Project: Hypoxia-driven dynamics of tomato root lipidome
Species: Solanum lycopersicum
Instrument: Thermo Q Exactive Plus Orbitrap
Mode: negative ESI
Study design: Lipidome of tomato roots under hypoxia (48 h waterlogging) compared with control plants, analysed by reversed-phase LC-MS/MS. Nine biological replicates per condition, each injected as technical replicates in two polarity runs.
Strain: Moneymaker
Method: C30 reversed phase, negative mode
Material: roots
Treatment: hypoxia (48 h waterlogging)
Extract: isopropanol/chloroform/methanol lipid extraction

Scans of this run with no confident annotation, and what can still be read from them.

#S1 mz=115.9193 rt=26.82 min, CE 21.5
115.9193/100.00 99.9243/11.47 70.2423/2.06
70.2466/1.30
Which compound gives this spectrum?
Likely inorganic or metal-containing ion. A better scan would help confirm this.

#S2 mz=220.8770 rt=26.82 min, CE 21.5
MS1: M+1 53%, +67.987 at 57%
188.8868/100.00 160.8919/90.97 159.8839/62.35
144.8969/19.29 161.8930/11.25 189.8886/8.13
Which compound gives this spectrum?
Likely inorganic or metal-containing ion.

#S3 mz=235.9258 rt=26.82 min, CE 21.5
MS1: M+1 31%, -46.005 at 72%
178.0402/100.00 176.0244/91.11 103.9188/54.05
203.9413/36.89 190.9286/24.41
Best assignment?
Likely inorganic or metal-containing ion. A better scan would help confirm this.

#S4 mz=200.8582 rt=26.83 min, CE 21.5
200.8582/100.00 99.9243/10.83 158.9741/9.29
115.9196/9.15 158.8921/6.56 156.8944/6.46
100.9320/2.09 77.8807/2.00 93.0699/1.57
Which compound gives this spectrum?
Likely inorganic or metal-containing ion. The spectrum may be mixed.

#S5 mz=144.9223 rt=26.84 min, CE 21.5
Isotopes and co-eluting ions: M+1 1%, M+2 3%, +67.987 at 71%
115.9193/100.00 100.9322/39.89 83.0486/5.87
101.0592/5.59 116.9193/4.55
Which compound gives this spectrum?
Likely inorganic or metal-containing ion.

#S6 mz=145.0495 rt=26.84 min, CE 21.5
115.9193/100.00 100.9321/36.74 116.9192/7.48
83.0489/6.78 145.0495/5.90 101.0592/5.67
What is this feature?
Likely inorganic or metal-containing ion. The spectrum may be mixed.

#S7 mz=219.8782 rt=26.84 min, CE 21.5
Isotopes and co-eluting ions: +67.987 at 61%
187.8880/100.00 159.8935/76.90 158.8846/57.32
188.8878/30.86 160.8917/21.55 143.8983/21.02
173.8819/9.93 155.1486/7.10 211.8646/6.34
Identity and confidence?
Likely inorganic or metal-containing ion.

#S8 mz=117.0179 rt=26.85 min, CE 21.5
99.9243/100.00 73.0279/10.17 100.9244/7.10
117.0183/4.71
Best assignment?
Likely inorganic or metal-containing ion. A better scan would help confirm this. The spectrum may be mixed.

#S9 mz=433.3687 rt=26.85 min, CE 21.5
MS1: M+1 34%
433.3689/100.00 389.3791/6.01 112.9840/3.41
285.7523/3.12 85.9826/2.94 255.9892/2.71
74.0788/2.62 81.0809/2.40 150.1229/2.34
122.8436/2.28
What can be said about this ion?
Ion formula probably C28H49O3-.

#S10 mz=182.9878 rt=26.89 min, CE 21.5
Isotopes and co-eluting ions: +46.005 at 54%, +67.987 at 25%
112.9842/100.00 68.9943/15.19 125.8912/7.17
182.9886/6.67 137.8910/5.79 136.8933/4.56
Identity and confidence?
Likely inorganic or metal-containing ion.

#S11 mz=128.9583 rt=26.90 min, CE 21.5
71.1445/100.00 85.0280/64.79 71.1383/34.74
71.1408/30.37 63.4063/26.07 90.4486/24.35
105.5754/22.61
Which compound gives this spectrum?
Likely inorganic or metal-containing ion. A better scan would help confirm this. The spectrum may be mixed.

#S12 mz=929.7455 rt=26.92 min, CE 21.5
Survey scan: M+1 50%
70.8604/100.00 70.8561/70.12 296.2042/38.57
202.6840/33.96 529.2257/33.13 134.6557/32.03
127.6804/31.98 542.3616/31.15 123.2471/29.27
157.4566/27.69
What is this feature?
Ion formula probably C57H101O9-. A better scan would help confirm this. Some main peaks are unassigned, so the spectrum may be mixed.

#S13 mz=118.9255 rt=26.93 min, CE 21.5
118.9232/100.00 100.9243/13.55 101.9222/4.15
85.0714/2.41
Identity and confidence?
Likely inorganic or metal-containing ion. The spectrum may be mixed.

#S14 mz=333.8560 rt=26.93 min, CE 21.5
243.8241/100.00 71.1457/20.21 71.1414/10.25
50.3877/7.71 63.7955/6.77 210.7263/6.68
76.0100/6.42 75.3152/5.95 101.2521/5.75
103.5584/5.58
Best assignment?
Likely inorganic or metal-containing ion. A better scan would help confirm this.

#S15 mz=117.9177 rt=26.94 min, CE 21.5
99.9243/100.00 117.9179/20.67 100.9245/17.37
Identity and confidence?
Likely inorganic or metal-containing ion. A better scan would help confirm this. The spectrum may be mixed.

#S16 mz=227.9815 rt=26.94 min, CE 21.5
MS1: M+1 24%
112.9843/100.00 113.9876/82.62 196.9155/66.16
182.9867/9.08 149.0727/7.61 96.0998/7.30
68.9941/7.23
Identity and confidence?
Likely inorganic or metal-containing ion.

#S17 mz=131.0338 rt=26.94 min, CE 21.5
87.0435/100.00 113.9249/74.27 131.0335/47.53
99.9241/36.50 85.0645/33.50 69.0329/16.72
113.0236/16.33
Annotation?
Precursor loses CO2 to 87.0435. The spectrum may be mixed.

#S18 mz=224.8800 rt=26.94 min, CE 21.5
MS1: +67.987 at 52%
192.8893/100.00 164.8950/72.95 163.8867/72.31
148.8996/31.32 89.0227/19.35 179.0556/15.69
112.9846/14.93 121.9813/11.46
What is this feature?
Likely inorganic or metal-containing ion.

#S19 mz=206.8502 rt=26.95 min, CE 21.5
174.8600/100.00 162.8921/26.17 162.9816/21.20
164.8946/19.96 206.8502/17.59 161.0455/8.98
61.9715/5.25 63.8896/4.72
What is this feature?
Likely inorganic or metal-containing ion. The spectrum may be mixed.
